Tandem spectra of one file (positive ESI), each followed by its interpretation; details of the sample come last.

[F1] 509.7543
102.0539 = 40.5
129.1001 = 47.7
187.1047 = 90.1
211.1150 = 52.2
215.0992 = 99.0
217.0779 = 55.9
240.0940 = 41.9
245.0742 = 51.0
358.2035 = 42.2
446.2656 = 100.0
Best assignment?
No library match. Formula: undetermined. Fragments with one fitting formula: 102.0539 C4H8NO2+. Elutes at 3.0 min.

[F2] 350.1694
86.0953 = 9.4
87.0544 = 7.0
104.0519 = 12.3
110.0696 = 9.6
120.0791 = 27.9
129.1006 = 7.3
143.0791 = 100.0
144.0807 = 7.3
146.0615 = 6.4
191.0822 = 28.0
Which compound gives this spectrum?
The ion is C14H28N3O5S+. Elutes at 3.0 min.

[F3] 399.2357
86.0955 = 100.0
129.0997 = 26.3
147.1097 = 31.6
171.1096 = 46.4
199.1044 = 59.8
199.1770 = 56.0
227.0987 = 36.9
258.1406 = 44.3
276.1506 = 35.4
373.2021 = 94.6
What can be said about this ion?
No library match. Formula: undetermined. Fragments with one fitting formula: 86.0955 C5H12N+. Elutes at 3.1 min.

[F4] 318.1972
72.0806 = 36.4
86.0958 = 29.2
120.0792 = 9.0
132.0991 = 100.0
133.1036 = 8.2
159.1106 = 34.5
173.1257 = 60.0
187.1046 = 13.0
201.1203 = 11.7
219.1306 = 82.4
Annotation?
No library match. Formula: undetermined. Fragments with one fitting formula: 86.0958 C5H12N+, 72.0806 C4H10N+. Elutes at 3.1 min.

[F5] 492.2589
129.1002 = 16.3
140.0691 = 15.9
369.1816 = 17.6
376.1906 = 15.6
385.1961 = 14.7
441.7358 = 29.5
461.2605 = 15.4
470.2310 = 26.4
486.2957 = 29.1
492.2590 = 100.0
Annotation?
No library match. Formula: undetermined. Elutes at 3.1 min.

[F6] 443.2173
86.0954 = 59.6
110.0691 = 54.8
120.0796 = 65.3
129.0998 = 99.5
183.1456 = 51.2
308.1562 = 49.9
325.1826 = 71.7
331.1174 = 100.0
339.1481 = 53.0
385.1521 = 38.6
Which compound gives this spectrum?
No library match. Formula: undetermined. Fragments with one fitting formula: 86.0954 C5H12N+. Elutes at 3.1 min.

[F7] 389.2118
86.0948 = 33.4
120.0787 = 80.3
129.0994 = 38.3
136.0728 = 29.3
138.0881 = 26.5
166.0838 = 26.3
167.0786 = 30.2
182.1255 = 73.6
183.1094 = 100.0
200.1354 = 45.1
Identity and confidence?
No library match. Formula: undetermined. Fragments with one fitting formula: 86.0948 C5H12N+. Elutes at 3.1 min.

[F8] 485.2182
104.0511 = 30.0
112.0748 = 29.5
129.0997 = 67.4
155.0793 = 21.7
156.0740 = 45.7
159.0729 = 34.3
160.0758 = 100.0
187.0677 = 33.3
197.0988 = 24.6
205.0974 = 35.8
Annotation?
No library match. Formula: undetermined. Elutes at 3.1 min.

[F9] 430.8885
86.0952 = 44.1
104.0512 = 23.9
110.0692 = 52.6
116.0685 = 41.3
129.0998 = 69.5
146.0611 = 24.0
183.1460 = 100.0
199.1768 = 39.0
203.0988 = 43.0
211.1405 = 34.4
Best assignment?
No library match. Formula: undetermined. Fragments with one fitting formula: 116.0685 C5H10NO2+, 86.0952 C5H12N+. Elutes at 3.1 min.

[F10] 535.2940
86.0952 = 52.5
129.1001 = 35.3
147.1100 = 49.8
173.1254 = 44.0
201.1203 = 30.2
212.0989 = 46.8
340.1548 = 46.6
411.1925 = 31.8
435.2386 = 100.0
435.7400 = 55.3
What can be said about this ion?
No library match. Formula: undetermined. Fragments with one fitting formula: 86.0952 C5H12N+. Elutes at 3.1 min.

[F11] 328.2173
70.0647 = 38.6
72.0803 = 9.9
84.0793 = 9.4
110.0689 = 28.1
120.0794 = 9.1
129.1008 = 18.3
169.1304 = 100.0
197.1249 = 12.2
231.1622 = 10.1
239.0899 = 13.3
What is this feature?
Ion C16H30N3O4+, likely [M+H]+ of C16H29N3O4; structure open. Much of the strong signal is not assigned to this ion. Elutes at 3.1 min.

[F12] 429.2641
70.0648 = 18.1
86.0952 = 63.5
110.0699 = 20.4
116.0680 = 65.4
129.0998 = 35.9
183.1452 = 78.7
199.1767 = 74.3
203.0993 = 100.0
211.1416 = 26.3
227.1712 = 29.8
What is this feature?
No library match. Formula: undetermined. Fragments with one fitting formula: 86.0952 C5H12N+, 70.0648 C4H8N+. Elutes at 3.2 min.

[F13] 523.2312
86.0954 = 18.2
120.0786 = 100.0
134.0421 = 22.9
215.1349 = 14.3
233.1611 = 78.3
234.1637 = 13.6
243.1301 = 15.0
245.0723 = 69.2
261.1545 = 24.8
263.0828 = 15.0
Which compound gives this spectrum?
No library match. Formula: undetermined. Fragments with one fitting formula: 86.0954 C5H12N+. Elutes at 3.2 min.

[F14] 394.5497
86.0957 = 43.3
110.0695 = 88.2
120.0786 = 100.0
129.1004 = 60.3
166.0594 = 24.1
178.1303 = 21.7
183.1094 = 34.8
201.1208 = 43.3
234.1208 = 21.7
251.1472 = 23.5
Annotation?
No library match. Formula: undetermined. Fragments with one fitting formula: 86.0957 C5H12N+. Elutes at 3.2 min.

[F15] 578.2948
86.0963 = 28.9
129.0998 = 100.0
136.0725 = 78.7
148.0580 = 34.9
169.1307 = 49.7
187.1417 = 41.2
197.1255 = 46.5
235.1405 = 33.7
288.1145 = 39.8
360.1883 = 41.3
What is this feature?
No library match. Formula: undetermined. Fragments with one fitting formula: 86.0963 C5H12N+. Elutes at 3.2 min.

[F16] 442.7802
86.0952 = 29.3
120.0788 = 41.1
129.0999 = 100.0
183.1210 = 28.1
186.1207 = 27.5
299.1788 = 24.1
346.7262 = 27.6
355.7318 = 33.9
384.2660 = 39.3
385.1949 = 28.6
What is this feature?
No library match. Formula: undetermined. Fragments with one fitting formula: 86.0952 C5H12N+. Elutes at 3.2 min.

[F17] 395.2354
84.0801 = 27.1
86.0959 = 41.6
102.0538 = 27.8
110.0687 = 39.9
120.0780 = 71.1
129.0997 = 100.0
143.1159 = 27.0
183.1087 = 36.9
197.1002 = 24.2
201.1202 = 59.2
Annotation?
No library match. Formula: undetermined. Fragments with one fitting formula: 102.0538 C4H8NO2+, 86.0959 C5H12N+, 84.0801 C5H10N+. Elutes at 3.2 min.

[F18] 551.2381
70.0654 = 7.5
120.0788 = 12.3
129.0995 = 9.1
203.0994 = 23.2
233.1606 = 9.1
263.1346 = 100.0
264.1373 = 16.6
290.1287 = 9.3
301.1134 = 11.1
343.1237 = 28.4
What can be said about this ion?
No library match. Formula: undetermined. Fragments with one fitting formula: 70.0654 C4H8N+. Elutes at 3.2 min.

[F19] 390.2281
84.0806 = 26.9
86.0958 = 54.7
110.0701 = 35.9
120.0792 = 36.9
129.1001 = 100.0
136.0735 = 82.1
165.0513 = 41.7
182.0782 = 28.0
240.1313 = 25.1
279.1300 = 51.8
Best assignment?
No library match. Formula: undetermined. Fragments with one fitting formula: 86.0958 C5H12N+, 84.0806 C5H10N+. Elutes at 3.2 min.

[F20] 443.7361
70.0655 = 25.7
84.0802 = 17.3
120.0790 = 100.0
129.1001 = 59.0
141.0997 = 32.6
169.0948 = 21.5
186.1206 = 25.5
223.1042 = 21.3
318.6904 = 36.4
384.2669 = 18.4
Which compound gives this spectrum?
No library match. Formula: undetermined. Fragments with one fitting formula: 84.0802 C5H10N+, 70.0655 C4H8N+. Elutes at 3.2 min.

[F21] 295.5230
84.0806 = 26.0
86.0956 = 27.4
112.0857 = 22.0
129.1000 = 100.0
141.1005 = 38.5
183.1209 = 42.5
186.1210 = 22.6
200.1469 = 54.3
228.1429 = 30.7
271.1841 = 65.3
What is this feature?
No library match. Formula: undetermined. Fragments with one fitting formula: 86.0956 C5H12N+, 84.0806 C5H10N+. Elutes at 3.2 min.

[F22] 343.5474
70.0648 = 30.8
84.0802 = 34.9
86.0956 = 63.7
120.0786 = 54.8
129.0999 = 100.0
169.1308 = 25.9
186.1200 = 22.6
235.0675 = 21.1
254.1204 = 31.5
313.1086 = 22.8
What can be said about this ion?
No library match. Formula: undetermined. Fragments with one fitting formula: 86.0956 C5H12N+, 84.0802 C5H10N+, 70.0648 C4H8N+. Elutes at 3.2 min.

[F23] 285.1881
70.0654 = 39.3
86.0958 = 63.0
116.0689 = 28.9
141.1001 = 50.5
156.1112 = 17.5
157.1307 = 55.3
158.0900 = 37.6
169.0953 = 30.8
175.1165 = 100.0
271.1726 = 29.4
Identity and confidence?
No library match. Formula: undetermined. Fragments with one fitting formula: 116.0689 C5H10NO2+, 86.0958 C5H12N+, 70.0654 C4H8N+. Elutes at 3.3 min.

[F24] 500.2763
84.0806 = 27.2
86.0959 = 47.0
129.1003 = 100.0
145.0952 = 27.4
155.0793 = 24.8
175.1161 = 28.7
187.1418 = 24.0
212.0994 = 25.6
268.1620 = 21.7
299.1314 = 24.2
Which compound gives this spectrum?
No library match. Formula: undetermined. Fragments with one fitting formula: 145.0952 C6H13N2O2+, 86.0959 C5H12N+, 84.0806 C5H10N+. Elutes at 3.3 min.

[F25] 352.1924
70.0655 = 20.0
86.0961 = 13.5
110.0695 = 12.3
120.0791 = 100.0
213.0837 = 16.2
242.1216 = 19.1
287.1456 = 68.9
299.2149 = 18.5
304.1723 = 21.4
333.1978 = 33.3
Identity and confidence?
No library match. Formula: undetermined. Fragments with one fitting formula: 86.0961 C5H12N+, 70.0655 C4H8N+. Elutes at 3.3 min.

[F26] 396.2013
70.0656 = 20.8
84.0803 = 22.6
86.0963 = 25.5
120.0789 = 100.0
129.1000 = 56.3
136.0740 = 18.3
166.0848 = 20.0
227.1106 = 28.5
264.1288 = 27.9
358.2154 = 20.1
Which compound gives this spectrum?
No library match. Formula: undetermined. Fragments with one fitting formula: 86.0963 C5H12N+, 84.0803 C5H10N+, 70.0656 C4H8N+. Elutes at 3.3 min.

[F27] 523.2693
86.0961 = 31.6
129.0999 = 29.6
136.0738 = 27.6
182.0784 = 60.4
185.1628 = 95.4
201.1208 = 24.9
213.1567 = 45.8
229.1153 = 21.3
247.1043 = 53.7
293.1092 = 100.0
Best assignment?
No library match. Formula: undetermined. Fragments with one fitting formula: 86.0961 C5H12N+. Elutes at 3.3 min.

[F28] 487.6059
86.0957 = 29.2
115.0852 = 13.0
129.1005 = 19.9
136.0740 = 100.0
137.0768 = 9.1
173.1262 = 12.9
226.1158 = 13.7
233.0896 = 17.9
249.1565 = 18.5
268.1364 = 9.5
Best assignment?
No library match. Formula: undetermined. Fragments with one fitting formula: 115.0852 C5H11N2O+, 86.0957 C5H12N+. Elutes at 3.3 min.

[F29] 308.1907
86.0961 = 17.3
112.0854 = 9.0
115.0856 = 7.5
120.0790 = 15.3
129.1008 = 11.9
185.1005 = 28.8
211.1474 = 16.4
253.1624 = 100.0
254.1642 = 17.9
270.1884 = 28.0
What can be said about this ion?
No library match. Formula: undetermined. Fragments with one fitting formula: 115.0856 C5H11N2O+, 86.0961 C5H12N+. Elutes at 3.3 min.

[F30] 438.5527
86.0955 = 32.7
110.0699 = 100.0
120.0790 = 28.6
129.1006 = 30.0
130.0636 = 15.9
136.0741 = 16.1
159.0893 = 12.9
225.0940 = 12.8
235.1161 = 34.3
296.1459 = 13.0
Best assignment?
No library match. Formula: undetermined. Fragments with one fitting formula: 86.0955 C5H12N+. Elutes at 3.3 min.

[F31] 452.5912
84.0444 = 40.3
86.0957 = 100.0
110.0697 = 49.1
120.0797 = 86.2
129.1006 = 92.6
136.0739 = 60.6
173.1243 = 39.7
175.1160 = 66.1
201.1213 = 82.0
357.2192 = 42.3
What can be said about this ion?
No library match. Formula: undetermined. Fragments with one fitting formula: 86.0957 C5H12N+. Elutes at 3.3 min.

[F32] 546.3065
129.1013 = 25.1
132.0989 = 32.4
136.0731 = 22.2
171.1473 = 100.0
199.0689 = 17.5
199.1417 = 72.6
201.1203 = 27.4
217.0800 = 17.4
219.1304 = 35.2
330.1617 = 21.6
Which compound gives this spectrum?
Ion formula probably C24H44N5O9+. A better scan would help confirm this. Elutes at 3.3 min.

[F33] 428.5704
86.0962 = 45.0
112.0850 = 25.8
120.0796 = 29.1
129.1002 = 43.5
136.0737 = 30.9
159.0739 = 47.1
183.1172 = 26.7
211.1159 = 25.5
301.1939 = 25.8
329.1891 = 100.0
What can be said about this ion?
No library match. Formula: undetermined. Fragments with one fitting formula: 86.0962 C5H12N+. Elutes at 3.3 min.

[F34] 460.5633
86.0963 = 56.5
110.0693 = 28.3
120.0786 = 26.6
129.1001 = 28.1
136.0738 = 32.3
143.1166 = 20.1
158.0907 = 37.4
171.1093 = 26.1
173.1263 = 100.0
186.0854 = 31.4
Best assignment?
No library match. Formula: undetermined. Fragments with one fitting formula: 86.0963 C5H12N+. Elutes at 3.3 min.

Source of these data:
Source given for the study: food metagenome
MS platform: maXis
Study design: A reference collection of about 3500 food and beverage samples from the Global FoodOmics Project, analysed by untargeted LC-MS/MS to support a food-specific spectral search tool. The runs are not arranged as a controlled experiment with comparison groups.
Extract: ethanol
Material: food and beverage
Method: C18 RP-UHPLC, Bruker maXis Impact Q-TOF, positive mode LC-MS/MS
Study: Global Foodomics dataset 3500
